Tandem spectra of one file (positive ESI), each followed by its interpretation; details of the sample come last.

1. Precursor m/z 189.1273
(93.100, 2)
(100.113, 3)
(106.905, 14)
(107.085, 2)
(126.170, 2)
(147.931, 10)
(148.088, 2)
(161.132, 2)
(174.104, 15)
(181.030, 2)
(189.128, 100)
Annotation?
Ion formula probably C13H17O+. A better scan would help confirm this. RT 7.3 min.

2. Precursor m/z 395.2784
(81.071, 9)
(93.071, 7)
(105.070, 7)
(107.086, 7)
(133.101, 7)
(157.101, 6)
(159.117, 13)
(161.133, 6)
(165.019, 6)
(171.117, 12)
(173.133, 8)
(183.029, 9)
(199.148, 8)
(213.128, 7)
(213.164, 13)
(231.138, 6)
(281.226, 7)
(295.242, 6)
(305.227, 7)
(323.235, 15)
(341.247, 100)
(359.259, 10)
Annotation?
[M+H]+ of C23H38O5; a weak lead is Norcholic acid, CC(CC(=O)O)C1CCC2C3C(O)CC4CC(O)CCC4(C)C3CC(O)C12C or something close to it. Likely class: Steroids and steroid derivatives. Estimated probability 0.67. RT 4.9 min.
Fragment ions: 81.071 C6H9+; 93.071 C7H9+; 105.070 C8H9+; 107.086 C8H11+; 133.101 C10H13+; 157.101 C12H13+; 159.117 C12H15+; 161.133 C12H17+; 165.019 C8H5O4+; 171.117 C13H15+; 173.133 C13H17+; 183.029 C8H7O5+; 199.148 C15H19+; 213.128 C15H17O+; 213.164 C16H21+; 281.226 C21H29+; 295.242 C22H31+; 305.227 C23H29+; 341.247 C23H33O2+; 359.259 C23H35O3+
Structure candidates for C23H38O5 [M+H]+, most likely first: Norcholic acid, CC(CC(=O)O)C1CCC2C3C(O)CC4CC(O)CCC4(C)C3CC(O)C12C: 0.44; Noravicholic acid, CC(CC(=O)O)C1C(O)CC2C3C(O)CC4CC(O)CCC4(C)C3CCC21C: 0.06; Norhyocholic acid, CC(CC(=O)O)C1CCC2C3C(O)C(O)C4CC(O)CCC4(C)C3CCC12C: 0.06; other: 0.44

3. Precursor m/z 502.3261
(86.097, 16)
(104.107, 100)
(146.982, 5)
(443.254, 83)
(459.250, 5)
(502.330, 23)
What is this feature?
Likely formula C24H50NO6P ([M+Na]+, ion C24H50NNaO6P+). Likely class: Glycerophospholipids. Estimated probability 1.00. RT 6.1 min.
Fragment ions: 86.097 C5H12N+; 104.107 C5H14NO+; 146.982 C2H5NaO4P+; 443.254 C21H41NaO6P+; 502.330 precursor

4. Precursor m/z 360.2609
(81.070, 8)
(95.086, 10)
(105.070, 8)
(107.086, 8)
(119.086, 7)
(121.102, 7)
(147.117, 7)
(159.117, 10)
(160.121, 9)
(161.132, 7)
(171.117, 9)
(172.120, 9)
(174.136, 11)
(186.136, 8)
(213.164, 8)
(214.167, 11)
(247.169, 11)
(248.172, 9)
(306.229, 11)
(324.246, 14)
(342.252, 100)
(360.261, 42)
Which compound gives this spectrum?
Ion formula C23H35O3+; adduct and structure open. What was isolated is the M+1 isotope of that ion. RT 4.4 min.

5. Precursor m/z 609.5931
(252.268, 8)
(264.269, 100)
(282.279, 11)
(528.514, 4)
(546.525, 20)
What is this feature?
Tentatively the lipid Cer 38:2;O2 (C38H73NO3, [M+NH4]+). Estimated probability 0.54. RT 9.6 min.
Fragment ions: 252.268 C17H34N+; 264.269 C18H34N+; 282.279 C18H36NO+; 528.514 C36H66NO+; 546.525 C36H68NO2+

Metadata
Species: Mus musculus
Mass spectrometer: Q Exactive
Study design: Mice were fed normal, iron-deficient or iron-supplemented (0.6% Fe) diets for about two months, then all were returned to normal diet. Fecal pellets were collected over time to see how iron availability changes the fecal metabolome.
Extract: methanol-water (4:1)
Time: day 75
Treatment: normal diet (control)
Health: healthy
Method: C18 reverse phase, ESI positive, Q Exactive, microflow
Diet phase: returned to normal diet
Material: feces
Project: 09182020 Mouse diet study microflow
Tags: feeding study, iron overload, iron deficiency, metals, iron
